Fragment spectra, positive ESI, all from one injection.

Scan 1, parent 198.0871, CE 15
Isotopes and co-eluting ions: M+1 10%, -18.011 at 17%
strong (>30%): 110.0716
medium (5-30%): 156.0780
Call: Likely N-Acetylhistidine, CC(=O)NC(Cc1cnc[nH]1)C(=O)O (C8H11N3O3, [M+H]+). Class: Carboxylic acids and derivatives. Retention 510 s.
Structure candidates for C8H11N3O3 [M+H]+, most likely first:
87% N-Acetylhistidine, CC(=O)NC(Cc1cnc[nH]1)C(=O)O
13% something else
Peak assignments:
110.0716 C5H8N3+ histidine immonium

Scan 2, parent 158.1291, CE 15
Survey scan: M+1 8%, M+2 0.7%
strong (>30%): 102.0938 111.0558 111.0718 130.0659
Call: Ion formula C7H16N3O+; adduct and structure open. Possibly formed in the source. Some main peaks are unassigned, so the spectrum may be mixed. Retention 514 s.

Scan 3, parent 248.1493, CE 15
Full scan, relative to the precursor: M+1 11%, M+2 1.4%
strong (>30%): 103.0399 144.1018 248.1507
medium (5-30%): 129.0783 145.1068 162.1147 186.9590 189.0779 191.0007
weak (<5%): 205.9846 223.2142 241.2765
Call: Tentatively the lipid CAR 4:0;O (C11H21NO5, [M+H]+). This scan alone may not settle the call. Retention 517 s.
Peak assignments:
103.0399 C4H7O3+
144.1018 C7H14NO2+
248.1507 precursor

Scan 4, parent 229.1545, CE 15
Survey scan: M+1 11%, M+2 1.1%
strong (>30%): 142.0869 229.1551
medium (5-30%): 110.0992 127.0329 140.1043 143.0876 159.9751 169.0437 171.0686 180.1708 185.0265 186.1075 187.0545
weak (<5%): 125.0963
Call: Ranked ion formulas (unconfirmed): C11H21N2O3+ (26% of fragment height). Retention 522 s.

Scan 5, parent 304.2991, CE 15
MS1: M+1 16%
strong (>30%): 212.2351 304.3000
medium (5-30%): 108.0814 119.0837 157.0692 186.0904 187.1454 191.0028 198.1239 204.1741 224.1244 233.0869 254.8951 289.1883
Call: Ion formula probably C21H38N+. Some main peaks are unassigned, so the spectrum may be mixed. Retention 523 s.

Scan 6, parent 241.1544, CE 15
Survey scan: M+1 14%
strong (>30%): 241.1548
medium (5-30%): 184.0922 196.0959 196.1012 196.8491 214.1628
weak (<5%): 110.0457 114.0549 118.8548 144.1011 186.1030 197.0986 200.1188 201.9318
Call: Ion formula probably C12H21N2O3+. This spectrum alone may not be enough to confirm it. Retention 525 s.

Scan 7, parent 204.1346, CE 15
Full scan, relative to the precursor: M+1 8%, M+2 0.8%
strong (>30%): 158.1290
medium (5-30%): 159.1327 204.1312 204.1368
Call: Likely formula C8H17N3O3 ([M+H]+, ion C8H18N3O3+). This scan alone may not settle the call. Retention 529 s.
Structure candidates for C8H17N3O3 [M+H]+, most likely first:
13% CN=C(NC)NCCCC(O)C(=O)O (in silico)
87% something else
Peak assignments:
158.1290 C7H16N3O+ loss of CH2O2
204.1368 precursor

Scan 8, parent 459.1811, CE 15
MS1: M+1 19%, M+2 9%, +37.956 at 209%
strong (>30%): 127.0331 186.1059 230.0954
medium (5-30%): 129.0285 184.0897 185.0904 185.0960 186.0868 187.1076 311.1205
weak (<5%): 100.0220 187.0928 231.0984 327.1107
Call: Ion formula probably C18H31N6O4S2+. Retention 535 s.
Peak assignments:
100.0220 C4H6NS+
127.0331 C5H7N2S+
184.0897 C8H14N3S+
185.0960 C13H13O+
186.0868 C7H12N3O3+
186.1059 C8H16N3S+
311.1205 C10H23N4O3S2+

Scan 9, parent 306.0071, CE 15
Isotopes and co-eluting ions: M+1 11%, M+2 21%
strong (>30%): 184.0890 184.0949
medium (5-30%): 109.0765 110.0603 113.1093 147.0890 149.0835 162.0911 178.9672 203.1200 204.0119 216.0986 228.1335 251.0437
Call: Unknown. Retention 536 s.

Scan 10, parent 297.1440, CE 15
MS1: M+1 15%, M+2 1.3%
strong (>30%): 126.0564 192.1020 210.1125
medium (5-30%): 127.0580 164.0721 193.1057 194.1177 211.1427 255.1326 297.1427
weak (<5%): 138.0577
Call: Ion formula probably C14H21N2O5+. Retention 537 s.
Structure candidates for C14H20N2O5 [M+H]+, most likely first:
9% CC(=O)NC(CCCCn1cc(O)c(=O)cc1C)C(=O)O (in silico)
4% CC(=O)NC(CCCCn1ccc(=O)c(O)c1C)C(=O)O (in silico)
87% something else
Peak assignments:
164.0721 C9H10NO2+
192.1020 C11H14NO2+
194.1177 C11H16NO2+
210.1125 C11H16NO3+ loss of C3H5NO2
255.1326 C12H19N2O4+ loss of C2H2O
297.1427 precursor

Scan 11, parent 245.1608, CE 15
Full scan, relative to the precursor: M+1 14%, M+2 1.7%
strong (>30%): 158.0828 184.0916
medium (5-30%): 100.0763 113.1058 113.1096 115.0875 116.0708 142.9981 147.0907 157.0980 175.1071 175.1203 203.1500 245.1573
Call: Ion formula probably C10H21N4O3+. This spectrum alone may not be enough to confirm it. Some main peaks are unassigned, so the spectrum may be mixed. Retention 540 s.

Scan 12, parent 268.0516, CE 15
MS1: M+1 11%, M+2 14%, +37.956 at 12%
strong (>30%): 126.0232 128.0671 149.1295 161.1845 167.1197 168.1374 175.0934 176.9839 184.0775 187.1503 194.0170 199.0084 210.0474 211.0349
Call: Ion formula probably C9H15KN3O2S+. Another ion of the same compound would help confirm this. Some main peaks are unassigned, so the spectrum may be mixed. Retention 542 s.

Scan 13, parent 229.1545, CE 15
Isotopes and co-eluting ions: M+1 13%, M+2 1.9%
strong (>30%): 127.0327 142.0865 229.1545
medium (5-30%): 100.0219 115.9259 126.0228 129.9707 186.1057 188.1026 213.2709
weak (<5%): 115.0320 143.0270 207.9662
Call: Ion formula probably C11H21N2O3+. This spectrum alone may not be enough to confirm it. Some main peaks are unassigned, so the spectrum may be mixed. Retention 545 s.

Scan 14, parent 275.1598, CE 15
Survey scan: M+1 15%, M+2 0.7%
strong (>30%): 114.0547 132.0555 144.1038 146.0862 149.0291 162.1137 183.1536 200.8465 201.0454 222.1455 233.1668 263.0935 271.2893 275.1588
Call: By mass alone: 114.0547 C5H8NO2+. Retention 550 s.

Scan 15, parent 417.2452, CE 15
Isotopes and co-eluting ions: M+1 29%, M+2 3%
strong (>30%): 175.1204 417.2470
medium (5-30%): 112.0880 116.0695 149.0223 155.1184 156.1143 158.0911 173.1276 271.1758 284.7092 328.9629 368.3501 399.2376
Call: Likely formula C17H32N6O6 ([M+H]+, ion C17H33N6O6+). Class: Polypeptides. This scan alone may not settle the call. Retention 551 s.
Peak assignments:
112.0880 C5H10N3+
155.1184 C8H15N2O+
156.1143 C7H14N3O+
271.1758 C12H23N4O3+
399.2376 C17H31N6O5+ loss of H2O
417.2470 precursor

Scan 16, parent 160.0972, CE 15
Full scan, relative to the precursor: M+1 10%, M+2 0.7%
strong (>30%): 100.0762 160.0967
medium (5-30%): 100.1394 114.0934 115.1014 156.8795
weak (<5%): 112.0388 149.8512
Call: Likely formula C7H13NO3 ([M+H]+, ion C7H14NO3+). This scan alone may not settle the call. Retention 554 s.
Peak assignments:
100.0762 C5H10NO+ loss of C2H4O2
112.0388 C5H6NO2+ loss of C2H8O
160.0967 precursor

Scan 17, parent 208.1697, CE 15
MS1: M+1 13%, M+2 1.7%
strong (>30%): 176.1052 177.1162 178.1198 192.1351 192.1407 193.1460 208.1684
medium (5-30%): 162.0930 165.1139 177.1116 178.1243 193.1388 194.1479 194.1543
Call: Ion formula probably C13H22NO+. This scan alone may not settle the call. Some main peaks are unassigned, so the spectrum may be mixed. Retention 555 s.

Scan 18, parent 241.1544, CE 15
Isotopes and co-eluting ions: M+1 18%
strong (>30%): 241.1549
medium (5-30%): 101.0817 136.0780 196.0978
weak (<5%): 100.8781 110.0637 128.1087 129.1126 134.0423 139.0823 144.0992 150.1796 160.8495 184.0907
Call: Ion formula probably C12H21N2O3+. This scan alone may not settle the call. Retention 557 s.

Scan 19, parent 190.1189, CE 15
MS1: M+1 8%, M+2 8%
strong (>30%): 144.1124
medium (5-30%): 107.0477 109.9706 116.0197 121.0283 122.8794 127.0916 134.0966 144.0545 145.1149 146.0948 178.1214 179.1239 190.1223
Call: By mass alone: 144.1124 C6H14N3O+. Retention 562 s.

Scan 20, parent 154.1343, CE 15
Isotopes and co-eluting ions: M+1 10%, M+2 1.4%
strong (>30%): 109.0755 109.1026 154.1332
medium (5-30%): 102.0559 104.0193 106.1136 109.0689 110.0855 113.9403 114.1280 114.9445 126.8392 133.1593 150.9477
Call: Ion formula probably C8H16N3+. This scan alone may not settle the call. Retention 565 s.

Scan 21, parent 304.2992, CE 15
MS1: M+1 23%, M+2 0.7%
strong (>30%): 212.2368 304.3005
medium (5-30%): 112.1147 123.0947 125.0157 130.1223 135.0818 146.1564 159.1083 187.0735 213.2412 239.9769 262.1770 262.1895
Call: Tentatively Benzododecinium, CCCCCCCCCCCC[N+](C)(C)Cc1ccccc1 or a related isomer (C21H38N, [M]+). Retention 566 s.

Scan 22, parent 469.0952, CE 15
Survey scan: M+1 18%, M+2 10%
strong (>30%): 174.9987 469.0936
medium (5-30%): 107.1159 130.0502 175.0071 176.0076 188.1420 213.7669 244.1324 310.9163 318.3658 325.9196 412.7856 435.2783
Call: Reads as inorganic or metal-containing ion. This scan alone may not settle the call. Retention 571 s.

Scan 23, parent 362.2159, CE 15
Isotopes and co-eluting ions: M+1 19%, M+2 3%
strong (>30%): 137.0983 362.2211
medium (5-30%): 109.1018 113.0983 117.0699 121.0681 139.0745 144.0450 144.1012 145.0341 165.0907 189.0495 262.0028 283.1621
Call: By mass alone: 117.0699 C9H9+, 109.1018 C8H13+. Retention 572 s.

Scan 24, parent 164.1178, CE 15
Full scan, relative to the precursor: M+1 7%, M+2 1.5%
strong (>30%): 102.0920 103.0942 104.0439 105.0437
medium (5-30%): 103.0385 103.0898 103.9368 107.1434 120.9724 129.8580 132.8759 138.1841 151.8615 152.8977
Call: By mass alone: 102.0920 C5H12NO+. Retention 573 s.

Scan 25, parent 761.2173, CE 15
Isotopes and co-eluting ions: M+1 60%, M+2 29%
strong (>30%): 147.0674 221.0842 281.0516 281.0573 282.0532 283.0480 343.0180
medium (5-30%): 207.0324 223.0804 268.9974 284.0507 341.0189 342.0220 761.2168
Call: Reads as siloxane background ion. This scan alone may not settle the call. Retention 576 s.

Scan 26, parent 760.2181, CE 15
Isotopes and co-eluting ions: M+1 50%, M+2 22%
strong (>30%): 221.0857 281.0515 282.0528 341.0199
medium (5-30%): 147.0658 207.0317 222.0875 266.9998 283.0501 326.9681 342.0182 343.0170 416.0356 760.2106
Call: Reads as siloxane background ion. Retention 582 s.

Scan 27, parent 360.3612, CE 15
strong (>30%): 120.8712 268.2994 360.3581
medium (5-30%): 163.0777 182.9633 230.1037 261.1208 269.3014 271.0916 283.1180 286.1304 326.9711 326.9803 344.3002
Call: Tentatively Cetalkonium, CCCCCCCCCCCCCCCC[N+](C)(C)Cc1ccccc1 or a related isomer (C25H46N, [M]+). Some main peaks are unassigned, so the spectrum may be mixed. The spectrum may be mixed. Retention 588 s.

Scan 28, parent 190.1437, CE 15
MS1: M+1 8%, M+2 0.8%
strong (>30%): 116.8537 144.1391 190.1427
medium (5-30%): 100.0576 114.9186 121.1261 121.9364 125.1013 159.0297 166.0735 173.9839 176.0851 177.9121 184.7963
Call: Ion formula probably C9H20NO3+. Retention 590 s.

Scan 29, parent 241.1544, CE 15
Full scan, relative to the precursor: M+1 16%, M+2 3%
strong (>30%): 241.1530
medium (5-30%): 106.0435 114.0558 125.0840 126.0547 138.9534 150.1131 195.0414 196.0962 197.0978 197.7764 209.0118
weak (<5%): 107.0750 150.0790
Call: Ion formula probably C12H21N2O3+. This spectrum alone may not be enough to confirm it. Retention 591 s.

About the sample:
MS platform: Waters SYNAPT G2-S
